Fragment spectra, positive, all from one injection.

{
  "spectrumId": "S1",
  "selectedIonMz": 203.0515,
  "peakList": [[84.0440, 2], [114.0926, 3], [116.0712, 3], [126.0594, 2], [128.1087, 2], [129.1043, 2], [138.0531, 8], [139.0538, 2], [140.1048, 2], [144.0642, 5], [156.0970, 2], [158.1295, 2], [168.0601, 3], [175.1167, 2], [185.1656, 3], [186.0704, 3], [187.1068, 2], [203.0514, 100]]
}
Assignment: Best ion formula, uncertain: C6H12NaO6+. The call may need more than this one scan. Eluted at 0.3 min.

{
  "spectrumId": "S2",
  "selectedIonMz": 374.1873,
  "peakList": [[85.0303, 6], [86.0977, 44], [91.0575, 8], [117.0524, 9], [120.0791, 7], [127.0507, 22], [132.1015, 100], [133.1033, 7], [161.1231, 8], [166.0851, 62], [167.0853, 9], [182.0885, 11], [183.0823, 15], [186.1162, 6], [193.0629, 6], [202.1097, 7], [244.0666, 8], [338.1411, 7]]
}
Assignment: Formula: undetermined. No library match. Eluted at 0.6 min.

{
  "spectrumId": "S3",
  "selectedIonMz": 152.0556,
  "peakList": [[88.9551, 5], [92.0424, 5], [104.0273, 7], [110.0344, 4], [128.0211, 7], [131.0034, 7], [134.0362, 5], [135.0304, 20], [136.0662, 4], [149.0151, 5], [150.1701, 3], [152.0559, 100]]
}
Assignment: Best ion formula, uncertain: C5H6N5O+. Eluted at 0.8 min.

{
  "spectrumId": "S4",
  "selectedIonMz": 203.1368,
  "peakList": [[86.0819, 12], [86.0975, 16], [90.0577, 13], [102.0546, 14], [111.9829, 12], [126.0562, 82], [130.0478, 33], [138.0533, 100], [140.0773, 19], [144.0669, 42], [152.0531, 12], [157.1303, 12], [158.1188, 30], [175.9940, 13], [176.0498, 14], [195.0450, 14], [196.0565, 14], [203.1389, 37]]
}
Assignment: Composition C9H19N2O3+; not identified further. This scan alone may not settle the call. Eluted at 0.7 min.

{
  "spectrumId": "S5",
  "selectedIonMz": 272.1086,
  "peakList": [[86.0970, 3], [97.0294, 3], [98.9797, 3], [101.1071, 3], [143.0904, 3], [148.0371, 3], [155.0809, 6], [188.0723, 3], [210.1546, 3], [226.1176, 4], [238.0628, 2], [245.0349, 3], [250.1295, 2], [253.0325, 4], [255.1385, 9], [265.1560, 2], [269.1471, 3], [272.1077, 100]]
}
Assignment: Fragments with one fitting formula: 97.0294 C5H5O2+, 86.0970 C5H12N+. Possible markers: 86.0970 (leucine or isoleucine immonium). Formula: undetermined. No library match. Eluted at 0.8 min.

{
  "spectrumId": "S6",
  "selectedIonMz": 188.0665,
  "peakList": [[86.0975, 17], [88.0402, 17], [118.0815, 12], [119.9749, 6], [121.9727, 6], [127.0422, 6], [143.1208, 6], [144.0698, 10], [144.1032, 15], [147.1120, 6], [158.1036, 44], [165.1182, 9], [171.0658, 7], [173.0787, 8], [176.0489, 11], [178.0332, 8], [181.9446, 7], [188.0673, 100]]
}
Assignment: Best ion formula, uncertain: C9H11NNaO2+. This ion alone may not settle the call. Eluted at 0.6 min.

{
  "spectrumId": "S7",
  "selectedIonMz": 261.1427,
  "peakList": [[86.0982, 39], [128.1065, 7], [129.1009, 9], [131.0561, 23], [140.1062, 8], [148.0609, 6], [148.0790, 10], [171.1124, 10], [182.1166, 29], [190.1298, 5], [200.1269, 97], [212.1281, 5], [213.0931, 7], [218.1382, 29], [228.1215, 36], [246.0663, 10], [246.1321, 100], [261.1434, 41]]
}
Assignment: C11H21N2O5+; most likely C11H20N2O5 as [M+H]+. No structure assigned. Eluted at 0.8 min.

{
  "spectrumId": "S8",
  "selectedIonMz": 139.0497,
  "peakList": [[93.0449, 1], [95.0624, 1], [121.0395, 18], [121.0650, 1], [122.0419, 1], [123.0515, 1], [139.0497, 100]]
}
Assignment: Likely Urocanic acid, O=C(O)C=Cc1cnc[nH]1 (C6H6N2O2, [M+H]+). Class: Azoles. (p = 0.79). Eluted at 0.3 min.
Possible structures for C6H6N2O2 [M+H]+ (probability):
- Urocanic acid, O=C(O)C=Cc1cnc[nH]1: 0.79
- something else: 0.21
Fragment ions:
- 93.0449: C5H5N2+ loss of CH2O2
- 121.0395: C6H5N2O+ loss of H2O
- 139.0497: C6H7N2O2+ (precursor)

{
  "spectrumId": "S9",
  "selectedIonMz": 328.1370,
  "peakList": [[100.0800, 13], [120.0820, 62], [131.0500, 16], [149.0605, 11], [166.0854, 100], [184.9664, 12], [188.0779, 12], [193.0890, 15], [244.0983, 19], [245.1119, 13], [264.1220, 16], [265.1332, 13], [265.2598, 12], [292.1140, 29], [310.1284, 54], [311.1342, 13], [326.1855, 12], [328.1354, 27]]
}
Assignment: C15H22NO7+; most likely C15H21NO7 as [M+H]+. No structure assigned. Eluted at 0.8 min.

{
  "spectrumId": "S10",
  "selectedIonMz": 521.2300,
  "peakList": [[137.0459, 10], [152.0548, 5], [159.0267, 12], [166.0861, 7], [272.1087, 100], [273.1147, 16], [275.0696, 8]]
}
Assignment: Tentatively CCOC1OC(CO)C(O)C(O)C1NC(C)=O (C10H19NO6, [2M+Na]+). Class: Organooxygen compounds. This ion alone may not settle the call. (p = 0.60). Eluted at 1.0 min.
Fragment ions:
- 152.0548: C4H10NO5+
- 166.0861: C9H12NO2+
- 272.1087: C10H19NNaO6+

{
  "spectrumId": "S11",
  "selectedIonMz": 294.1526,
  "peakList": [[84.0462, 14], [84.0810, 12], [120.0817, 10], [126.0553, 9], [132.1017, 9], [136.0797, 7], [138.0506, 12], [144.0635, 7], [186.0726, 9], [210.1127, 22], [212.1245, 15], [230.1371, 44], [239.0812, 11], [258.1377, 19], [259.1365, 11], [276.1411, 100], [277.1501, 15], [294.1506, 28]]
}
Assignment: C12H24NO7+; most likely C12H23NO7 as [M+H]+. No structure assigned. (p = 0.81). Eluted at 0.9 min.
Possible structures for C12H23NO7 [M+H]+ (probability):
- CC(C)CC(NC(C=O)C(O)C(O)C(O)CO)C(=O)O: 0.21
- something else: 0.79
Fragment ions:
- 84.0810: C5H10N+
- 120.0817: C8H10N+
- 126.0553: C6H8NO2+
- 132.1017: C6H14NO2+
- 144.0635: C6H10NO3+
- 210.1127: C11H16NO3+ loss of CH8O4
- 230.1371: C11H20NO4+ loss of CH2O2 + H2O
- 276.1411: C12H22NO6+ loss of H2O
- 294.1506: C12H24NO7+ (precursor)

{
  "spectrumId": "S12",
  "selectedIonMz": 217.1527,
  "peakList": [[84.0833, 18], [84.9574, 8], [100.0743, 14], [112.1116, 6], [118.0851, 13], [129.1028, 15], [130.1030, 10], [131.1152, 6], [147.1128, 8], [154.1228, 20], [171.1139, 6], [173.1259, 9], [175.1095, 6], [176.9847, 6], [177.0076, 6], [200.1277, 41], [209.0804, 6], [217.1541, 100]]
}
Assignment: Best ion formula, uncertain: C10H21N2O3+. Eluted at 0.7 min.

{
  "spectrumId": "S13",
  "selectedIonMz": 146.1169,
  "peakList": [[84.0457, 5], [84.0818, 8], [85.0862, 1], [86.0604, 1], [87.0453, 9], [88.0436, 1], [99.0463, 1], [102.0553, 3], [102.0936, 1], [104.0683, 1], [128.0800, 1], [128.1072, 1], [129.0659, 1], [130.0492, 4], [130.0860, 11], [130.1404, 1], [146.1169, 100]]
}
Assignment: Composition C7H16NO2+; not identified further. This scan alone may not settle the call. Eluted at 0.3 min.

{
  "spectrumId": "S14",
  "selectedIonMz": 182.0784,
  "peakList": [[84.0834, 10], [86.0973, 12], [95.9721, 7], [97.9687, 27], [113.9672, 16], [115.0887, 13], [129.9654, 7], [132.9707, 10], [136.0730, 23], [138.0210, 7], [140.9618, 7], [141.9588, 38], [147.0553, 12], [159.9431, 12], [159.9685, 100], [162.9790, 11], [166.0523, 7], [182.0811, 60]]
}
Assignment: Likely inorganic or metal-containing ion. This scan alone may not settle the call. (p = 0.78). Eluted at 0.9 min.

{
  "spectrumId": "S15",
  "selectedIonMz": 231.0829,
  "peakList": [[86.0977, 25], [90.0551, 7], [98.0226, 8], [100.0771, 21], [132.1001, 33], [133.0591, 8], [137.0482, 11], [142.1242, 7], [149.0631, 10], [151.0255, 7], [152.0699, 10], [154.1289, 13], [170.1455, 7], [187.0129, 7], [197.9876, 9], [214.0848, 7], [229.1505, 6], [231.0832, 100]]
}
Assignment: Formula: undetermined. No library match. Eluted at 0.5 min.

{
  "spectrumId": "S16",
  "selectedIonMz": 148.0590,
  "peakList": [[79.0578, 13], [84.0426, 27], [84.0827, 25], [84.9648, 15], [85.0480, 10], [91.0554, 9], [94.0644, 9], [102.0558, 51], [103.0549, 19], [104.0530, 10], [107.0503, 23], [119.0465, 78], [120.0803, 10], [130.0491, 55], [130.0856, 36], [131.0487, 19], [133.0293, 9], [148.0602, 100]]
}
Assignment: Composition C5H10NO4+; not identified further. Eluted at 0.6 min.

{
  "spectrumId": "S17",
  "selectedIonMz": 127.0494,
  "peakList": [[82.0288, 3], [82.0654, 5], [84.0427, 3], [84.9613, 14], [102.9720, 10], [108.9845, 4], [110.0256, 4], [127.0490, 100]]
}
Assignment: C5H7N2O2+; most likely C5H6N2O2 as [M+H]+. No structure assigned. Eluted at 0.8 min.

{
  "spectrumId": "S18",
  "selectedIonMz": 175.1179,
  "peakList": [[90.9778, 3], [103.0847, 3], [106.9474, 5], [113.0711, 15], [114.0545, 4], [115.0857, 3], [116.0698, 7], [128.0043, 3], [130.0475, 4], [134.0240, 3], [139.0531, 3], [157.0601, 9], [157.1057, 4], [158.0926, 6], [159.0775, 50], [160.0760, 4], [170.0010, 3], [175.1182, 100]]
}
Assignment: Composition C6H15N4O2+; not identified further. Eluted at 0.3 min.

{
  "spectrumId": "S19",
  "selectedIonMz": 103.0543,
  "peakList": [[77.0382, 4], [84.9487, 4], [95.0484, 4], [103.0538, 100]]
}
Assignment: Composition C8H7+; not identified further. This scan alone may not settle the call. Eluted at 0.7 min.

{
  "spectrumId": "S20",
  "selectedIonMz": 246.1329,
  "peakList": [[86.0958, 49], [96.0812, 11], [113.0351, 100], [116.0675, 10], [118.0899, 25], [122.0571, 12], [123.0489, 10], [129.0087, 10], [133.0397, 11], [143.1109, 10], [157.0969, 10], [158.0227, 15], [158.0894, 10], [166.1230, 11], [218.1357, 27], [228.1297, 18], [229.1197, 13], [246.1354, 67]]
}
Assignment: Fragments with one fitting formula: 166.1230 C10H16NO+, 96.0812 C6H10N+, 86.0958 C5H12N+. Possible markers: 86.0958 (leucine or isoleucine immonium). Formula: undetermined. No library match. Eluted at 0.6 min.

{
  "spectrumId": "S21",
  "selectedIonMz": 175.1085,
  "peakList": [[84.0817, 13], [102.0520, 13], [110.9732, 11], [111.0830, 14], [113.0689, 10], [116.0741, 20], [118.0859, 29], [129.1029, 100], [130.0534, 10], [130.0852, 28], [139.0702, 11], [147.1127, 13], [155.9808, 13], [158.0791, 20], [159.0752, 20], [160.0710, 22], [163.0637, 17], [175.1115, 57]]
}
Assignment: Mass differences fit CO to 147.1127, CH2O2 to 129.1029. Tentative formulas, best first: C7H15N2O3+, score 0.51. If right, neutral C7H14N2O3, [M+H]+. Under C7H15N2O3+: assigned ions: 159.0752 C6H11N2O3+, 158.0791 C7H12NO3+, 147.1127 C6H15N2O2+, 130.0852 C6H12NO2+, 129.1029 C6H13N2O+, 118.0859 C5H12NO2+, 84.0817 C5H10N+. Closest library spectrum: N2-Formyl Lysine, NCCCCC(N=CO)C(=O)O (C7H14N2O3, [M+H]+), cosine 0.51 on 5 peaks; too weak to name it. Eluted at 0.5 min.

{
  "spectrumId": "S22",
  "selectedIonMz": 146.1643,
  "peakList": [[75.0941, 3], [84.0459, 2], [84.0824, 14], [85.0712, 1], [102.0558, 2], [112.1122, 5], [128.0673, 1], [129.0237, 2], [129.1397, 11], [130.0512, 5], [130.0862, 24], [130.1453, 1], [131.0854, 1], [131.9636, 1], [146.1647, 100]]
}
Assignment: Composition C7H20N3+; not identified further. Eluted at 0.3 min.

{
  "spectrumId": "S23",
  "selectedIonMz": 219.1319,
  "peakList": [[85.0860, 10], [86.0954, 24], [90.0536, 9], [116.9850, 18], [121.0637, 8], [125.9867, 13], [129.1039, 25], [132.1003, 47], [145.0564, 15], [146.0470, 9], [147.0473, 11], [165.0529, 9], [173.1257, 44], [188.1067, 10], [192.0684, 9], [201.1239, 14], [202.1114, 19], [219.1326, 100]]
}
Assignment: Tentatively Serylleucine, CC(C)CC(NC(=O)C(N)CO)C(=O)O or a related isomer (C9H18N2O4, [M+H]+). Eluted at 0.9 min.

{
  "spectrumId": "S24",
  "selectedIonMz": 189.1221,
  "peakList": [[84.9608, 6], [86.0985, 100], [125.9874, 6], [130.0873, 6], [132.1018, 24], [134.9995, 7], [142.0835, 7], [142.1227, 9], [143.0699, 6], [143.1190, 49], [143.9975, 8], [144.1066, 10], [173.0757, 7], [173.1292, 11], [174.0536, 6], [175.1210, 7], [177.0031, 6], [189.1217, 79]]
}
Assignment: C8H17N2O3+; most likely C8H16N2O3 as [M+H]+. No structure assigned. Eluted at 0.9 min.

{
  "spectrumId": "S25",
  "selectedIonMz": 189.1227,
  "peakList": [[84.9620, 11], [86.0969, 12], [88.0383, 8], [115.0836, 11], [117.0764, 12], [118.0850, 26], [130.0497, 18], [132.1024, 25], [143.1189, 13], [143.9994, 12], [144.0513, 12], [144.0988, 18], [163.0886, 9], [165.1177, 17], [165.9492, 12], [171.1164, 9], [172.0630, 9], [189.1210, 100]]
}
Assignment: C8H17N2O3+; most likely C8H16N2O3 as [M+H]+. No structure assigned. Eluted at 0.5 min.

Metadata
Organism or sample type: Mus musculus
MS platform: maXis
Study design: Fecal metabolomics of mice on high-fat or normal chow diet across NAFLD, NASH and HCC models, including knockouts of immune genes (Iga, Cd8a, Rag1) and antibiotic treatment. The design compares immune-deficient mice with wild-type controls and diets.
Treatment: high-fat diet
Extract: ethanol-water (9:1)
Method: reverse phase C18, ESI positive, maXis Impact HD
Strain: C57Bl/6
Health: FVB, NASH driven HCC
Time: 5 months
Material: feces
Antibiotics: none
Dataset: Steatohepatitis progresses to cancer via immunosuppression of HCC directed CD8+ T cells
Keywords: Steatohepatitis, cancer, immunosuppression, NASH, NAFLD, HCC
